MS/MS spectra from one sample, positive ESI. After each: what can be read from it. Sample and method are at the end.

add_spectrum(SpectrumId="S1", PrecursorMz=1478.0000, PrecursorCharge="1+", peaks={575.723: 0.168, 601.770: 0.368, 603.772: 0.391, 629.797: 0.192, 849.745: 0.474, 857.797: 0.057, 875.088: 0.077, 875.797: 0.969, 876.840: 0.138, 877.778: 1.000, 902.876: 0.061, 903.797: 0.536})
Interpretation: Best ion formula, uncertain: C81H148NaO17P2+. A better scan would help confirm this. Much of the strong signal is not assigned to this ion. tR 67.2 min.

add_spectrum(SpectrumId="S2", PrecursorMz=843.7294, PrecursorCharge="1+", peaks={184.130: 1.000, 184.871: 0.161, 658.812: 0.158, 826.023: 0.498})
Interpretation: Best ion formula, uncertain: C49H100N2O6P+. Much of the strong signal is not assigned to this ion. tR 67.2 min.

add_spectrum(SpectrumId="S3", PrecursorMz=666.6732, PrecursorCharge="1+", peaks={266.284: (0.106, "C18H36N+"), 284.295: (0.225, "C18H38NO+"), 294.315: (0.069, "C20H40N+"), 302.305: (0.052, "C18H40NO2+"), 312.326: (0.132, "C20H42NO+"), 354.373: (0.067, "C23H48NO+"), 382.404: (0.101, "C25H52NO+"), 630.655: (0.066, "C43H84NO+ (loss of 2 H2O)"), 648.664: (1.000, "C43H86NO2+ (loss of H2O)")})
Interpretation: Tentatively the lipid Cer 43:0;O2 (C43H87NO3, [M+H]+). Confidence 0.53. tR 67.2 min.

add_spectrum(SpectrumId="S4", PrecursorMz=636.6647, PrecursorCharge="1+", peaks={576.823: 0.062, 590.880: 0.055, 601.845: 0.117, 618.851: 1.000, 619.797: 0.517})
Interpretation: Likely inorganic or metal-containing ion. Confidence 0.80. tR 67.2 min.

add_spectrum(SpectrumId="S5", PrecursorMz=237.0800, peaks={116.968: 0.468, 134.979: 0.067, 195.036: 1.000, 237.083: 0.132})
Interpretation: Reads as calcium adduct ion (CaC8H21O3S+). Confidence 0.93. tR 67.2 min.

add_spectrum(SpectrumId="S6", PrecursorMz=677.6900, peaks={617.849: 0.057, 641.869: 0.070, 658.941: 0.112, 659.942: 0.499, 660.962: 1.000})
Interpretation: Composition C44H89N2O2+; not identified further. Another ion of the same compound would help confirm this. Much of the strong signal is not assigned to this ion. tR 67.3 min.

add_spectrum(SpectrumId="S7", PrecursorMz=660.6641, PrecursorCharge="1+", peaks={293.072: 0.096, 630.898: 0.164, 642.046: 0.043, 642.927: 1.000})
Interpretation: Composition C44H86NO2+; not identified further. A better scan would help confirm this. Much of the strong signal is not assigned to this ion. tR 67.3 min.

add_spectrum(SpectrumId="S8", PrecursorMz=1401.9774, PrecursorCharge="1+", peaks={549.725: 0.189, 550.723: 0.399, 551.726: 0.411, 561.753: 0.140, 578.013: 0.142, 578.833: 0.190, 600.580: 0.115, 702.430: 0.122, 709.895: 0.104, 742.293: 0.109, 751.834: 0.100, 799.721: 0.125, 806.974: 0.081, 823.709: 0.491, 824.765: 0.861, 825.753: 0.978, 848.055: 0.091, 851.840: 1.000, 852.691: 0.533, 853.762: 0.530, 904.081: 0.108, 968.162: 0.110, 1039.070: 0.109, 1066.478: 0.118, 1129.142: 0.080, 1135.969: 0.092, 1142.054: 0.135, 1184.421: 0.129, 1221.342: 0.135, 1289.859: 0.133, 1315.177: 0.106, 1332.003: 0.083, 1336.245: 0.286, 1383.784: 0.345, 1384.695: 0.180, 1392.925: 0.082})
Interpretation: Best ion formula, uncertain: C77H143O17P2+. Another ion of the same compound would help confirm this. Much of the strong signal is not assigned to this ion. tR 67.3 min.

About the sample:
Species: Homo sapiens
Acquired on: LTQ Orbitrap Velos
Study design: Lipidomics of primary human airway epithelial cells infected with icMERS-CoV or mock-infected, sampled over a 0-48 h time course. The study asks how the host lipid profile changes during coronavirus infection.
Treatment: mock infection
Method: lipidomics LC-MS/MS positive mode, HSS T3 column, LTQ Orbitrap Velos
Time: 48 h
Material: primary human airway epithelial cells
Study: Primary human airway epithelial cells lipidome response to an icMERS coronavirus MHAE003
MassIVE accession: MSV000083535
